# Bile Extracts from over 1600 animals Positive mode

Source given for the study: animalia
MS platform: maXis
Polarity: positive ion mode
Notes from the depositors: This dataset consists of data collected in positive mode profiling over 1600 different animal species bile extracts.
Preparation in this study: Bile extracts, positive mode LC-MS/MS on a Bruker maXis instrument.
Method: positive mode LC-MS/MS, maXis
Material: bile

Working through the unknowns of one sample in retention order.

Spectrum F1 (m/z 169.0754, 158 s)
169.075 100 C11H9N2+ (precursor)
115.054 14 C9H7+ loss of C2H2N2
142.063 4
109.069 2
116.060 2
116.033 2
140.050 1 C10H6N+ loss of CH3N
95.071 1
141.057 1
Best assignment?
Tentatively Norharman, c1ccc2c(c1)[nH]c1cnccc12 (C11H8N2, [M+H]+). Class: Indoles and derivatives. (p = 0.57).
Structure candidates for C11H8N2 [M+H]+, most likely first: Norharman, c1ccc2c(c1)[nH]c1cnccc12 (0.57) | 5-Carboline, c1ccc2c(c1)[nH]c1ccncc12 (0.05) | other (0.38)

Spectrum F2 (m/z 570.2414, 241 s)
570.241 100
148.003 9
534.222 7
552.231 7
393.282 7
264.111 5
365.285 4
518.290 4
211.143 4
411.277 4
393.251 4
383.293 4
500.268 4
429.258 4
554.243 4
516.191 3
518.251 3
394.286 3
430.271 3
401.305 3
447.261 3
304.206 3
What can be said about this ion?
Precursor loses H2O to 552.231, 2 H2O to 534.222.

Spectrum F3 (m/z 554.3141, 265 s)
401.305 100
383.293 60 C26H39O2+ loss of C3H9NO5S
393.273 40
365.284 34
402.311 29
247.170 21 C16H23O2+
411.288 21 C27H39O3+ loss of C2H9NO4S
536.306 20 C29H46NO6S+ loss of H2O
139.110 19 C9H15O+
347.273 19
384.300 18
394.285 18
251.182 18 C16H27S+
229.158 16 C16H21O+
271.171 15
126.022 13 C2H8NO3S+
269.191 11
265.192 10
211.143 10
311.204 10
145.100 9 C11H13+
325.252 9 C23H33O+
What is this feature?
Ion formula C29H48NO7S+; adduct and structure open. Class: Steroids and steroid derivatives. A better scan would help confirm this. (p = 0.94)

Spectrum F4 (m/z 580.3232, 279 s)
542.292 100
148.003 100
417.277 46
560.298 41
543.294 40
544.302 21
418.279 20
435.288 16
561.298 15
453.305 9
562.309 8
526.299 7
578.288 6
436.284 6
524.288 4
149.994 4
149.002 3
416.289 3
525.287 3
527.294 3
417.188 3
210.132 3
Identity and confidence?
Ion formula C29H51NNaO7S+; adduct and structure open. Class: Steroids and steroid derivatives. (p = 0.99)

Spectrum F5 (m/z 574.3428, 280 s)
520.304 100
395.295 88
542.287 82
148.003 82
367.299 74
213.163 63 C16H21+
502.300 63 C29H44NO4S+ loss of H8O4
264.127 49 C11H22NO4S+
417.279 43 C26H41O2S+ loss of C3H11NO6
521.311 40 C26H49O8S+ loss of C3H3N
253.195 35 C19H25+
560.297 34
250.111 32 C10H20NO4S+
368.302 32
126.022 30 C2H8NO3S+
503.297 30
377.279 30
292.119 28
396.295 22
435.289 18 C26H43O3S+ loss of C3H9NO5
308.153 17 C13H26NO5S+
522.313 16
What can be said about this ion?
Tentative composition C29H52NO8S+. Class: Steroids and steroid derivatives. (p = 0.58).
Structure candidates for C29H51NO8S [M+H]+, most likely first: CC(CCC(O)C(C)C(=O)NCCS(=O)(=O)O)C1CCC2C3C(O)CC4CC(O)CCC4(C)C3CC(O)C12C (0.10) | other (0.90)

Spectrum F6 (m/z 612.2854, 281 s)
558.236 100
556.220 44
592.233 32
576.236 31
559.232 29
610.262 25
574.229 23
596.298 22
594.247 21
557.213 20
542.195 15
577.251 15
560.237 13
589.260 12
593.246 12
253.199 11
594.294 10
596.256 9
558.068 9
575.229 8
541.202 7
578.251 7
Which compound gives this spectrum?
Tentative composition C32H44NaO10+. What was isolated is the M+1 isotope of that ion.

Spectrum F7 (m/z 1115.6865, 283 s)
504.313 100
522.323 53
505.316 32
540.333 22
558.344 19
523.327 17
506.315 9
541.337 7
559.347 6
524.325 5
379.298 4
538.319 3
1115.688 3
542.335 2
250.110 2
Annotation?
Ion formula C58H103N2O14S2+; adduct and structure open.

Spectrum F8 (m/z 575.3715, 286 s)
504.312 100 C29H46NO4S+ loss of H9NO3
250.110 51 C10H20NO4S+
505.317 37
379.298 36
542.263 31
255.210 30 C19H27+
213.163 26 C16H21+
560.272 24
253.195 23 C19H25+
126.020 21 C2H8NO3S+
241.195 15 C18H25+
380.302 13
543.264 12
506.311 11 C25H48NO7S+ loss of C4H7N
254.200 9
561.281 8
251.115 8
264.129 8
199.146 7 C15H19+
159.118 7 C12H15+
256.214 6
227.179 6 C17H23+
What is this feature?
[M+NH4]+ of C29H51NO7S; a weak lead is CC(CCCC(C)C1CCC2C3C(O)CC4CC(O)CCC4(C)C3CC(O)C12C)C(=O)NCCS(=O)(=O)O or something close to it. (p = 0.52).
Structure candidates for C29H51NO7S [M+NH4]+, most likely first: CC(CCCC(C)C1CCC2C3C(O)CC4CC(O)CCC4(C)C3CC(O)C12C)C(=O)NCCS(=O)(=O)O (0.15) | CC(CCCC(C)C1C(O)CC2C3C(O)CC4CC(O)CCC4(C)C3CCC21C)C(=O)NCCS(=O)(=O)O (in silico) (0.05) | other (0.80)
